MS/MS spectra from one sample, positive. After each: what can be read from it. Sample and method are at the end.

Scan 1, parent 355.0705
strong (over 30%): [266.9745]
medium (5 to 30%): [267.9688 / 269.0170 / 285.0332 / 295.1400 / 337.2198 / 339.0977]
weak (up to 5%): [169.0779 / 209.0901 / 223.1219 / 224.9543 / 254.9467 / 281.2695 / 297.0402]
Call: Likely siloxane background ion. This scan alone may not settle the call. Estimated probability 0.93. It comes off at 1057 s.

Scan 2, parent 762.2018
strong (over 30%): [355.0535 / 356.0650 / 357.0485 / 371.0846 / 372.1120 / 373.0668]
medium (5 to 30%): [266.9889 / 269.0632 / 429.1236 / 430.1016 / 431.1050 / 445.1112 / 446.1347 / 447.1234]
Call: Likely siloxane background ion. This scan alone may not settle the call. Estimated probability 0.93. It comes off at 1072 s.

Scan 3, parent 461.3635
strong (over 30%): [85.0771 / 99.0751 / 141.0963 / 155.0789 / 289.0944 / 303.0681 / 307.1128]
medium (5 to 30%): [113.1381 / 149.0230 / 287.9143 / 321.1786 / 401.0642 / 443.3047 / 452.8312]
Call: Tentative composition C29H49O4+. This scan alone may not settle the call. Much of the strong signal is not assigned to this ion. It comes off at 1107 s.

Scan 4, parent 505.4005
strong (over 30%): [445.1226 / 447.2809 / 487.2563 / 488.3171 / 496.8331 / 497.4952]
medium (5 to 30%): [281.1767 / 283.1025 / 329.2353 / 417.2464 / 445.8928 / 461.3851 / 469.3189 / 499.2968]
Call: Tentative composition C30H53N2O4+. This scan alone may not settle the call. Much of the strong signal is not assigned to this ion. It comes off at 1056 s.

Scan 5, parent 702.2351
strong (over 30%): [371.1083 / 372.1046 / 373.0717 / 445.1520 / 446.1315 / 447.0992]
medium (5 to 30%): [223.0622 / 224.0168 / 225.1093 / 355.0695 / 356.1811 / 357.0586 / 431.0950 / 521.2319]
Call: Likely siloxane background ion. This scan alone may not settle the call. Estimated probability 0.93. It comes off at 1086 s.

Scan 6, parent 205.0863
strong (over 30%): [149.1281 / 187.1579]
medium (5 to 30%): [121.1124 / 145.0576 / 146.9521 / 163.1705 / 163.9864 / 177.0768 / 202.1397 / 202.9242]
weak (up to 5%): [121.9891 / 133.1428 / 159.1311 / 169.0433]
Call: Tentative composition C12H13O3+. This scan alone may not settle the call. Much of the strong signal is not assigned to this ion. It comes off at 1094 s.

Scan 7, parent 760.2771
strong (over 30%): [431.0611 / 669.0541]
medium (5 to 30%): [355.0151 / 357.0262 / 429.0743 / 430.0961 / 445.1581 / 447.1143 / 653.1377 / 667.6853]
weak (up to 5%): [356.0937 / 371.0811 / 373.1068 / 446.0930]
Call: Likely siloxane background ion. This scan alone may not settle the call. Estimated probability 0.93. It comes off at 1101 s.

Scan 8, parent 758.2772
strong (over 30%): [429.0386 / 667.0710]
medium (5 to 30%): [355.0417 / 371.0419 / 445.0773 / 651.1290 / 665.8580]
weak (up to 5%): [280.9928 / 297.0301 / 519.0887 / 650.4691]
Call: Likely siloxane background ion. This scan alone may not settle the call. Estimated probability 0.93. It comes off at 1098 s.

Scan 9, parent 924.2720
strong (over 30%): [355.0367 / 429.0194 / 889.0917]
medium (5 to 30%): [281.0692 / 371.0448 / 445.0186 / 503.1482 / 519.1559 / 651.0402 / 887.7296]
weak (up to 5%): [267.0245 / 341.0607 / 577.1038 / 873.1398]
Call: Likely siloxane background ion. This scan alone may not settle the call. Estimated probability 0.93. It comes off at 1053 s.

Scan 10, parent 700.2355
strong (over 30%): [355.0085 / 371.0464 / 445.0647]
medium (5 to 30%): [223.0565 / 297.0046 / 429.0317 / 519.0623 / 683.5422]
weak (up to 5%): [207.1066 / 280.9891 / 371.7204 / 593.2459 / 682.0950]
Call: Likely siloxane background ion. This scan alone may not settle the call. Estimated probability 0.93. It comes off at 1093 s.

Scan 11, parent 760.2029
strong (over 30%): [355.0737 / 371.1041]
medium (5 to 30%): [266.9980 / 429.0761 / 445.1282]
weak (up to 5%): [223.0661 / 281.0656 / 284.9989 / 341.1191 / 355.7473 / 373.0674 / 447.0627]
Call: Likely siloxane background ion. This scan alone may not settle the call. Estimated probability 0.93. It comes off at 1071 s.

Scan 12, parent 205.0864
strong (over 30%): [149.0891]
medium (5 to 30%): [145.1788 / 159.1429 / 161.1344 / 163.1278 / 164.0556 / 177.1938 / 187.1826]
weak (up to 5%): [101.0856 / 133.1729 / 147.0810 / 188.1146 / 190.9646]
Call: Ion formula C12H13O3+; adduct and structure open. This scan alone may not settle the call. Much of the strong signal is not assigned to this ion. It comes off at 1060 s.

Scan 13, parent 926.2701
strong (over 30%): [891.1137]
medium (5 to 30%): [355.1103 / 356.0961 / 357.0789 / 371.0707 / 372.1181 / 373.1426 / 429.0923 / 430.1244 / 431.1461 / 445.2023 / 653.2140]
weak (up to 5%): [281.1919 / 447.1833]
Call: Likely siloxane background ion. This scan alone may not settle the call. Estimated probability 0.93. It comes off at 1053 s.

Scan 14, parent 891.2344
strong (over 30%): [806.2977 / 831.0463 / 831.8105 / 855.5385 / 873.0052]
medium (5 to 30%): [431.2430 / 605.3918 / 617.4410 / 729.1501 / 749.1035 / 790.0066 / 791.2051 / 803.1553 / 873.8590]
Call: Tentative composition C42H44NaO20+. This scan alone may not settle the call. Much of the strong signal is not assigned to this ion. It comes off at 1052 s.

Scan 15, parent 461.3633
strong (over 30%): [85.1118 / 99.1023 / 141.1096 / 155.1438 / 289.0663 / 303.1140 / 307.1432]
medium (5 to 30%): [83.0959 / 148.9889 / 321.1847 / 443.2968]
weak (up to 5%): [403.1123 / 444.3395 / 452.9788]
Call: Ion formula C29H49O4+; adduct and structure open. This scan alone may not settle the call. Much of the strong signal is not assigned to this ion. It comes off at 1068 s.

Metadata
Mass spectrometer: LTQ Velos ETD
Method: lipidomics LC-MS/MS positive mode
Run type: blank
Project: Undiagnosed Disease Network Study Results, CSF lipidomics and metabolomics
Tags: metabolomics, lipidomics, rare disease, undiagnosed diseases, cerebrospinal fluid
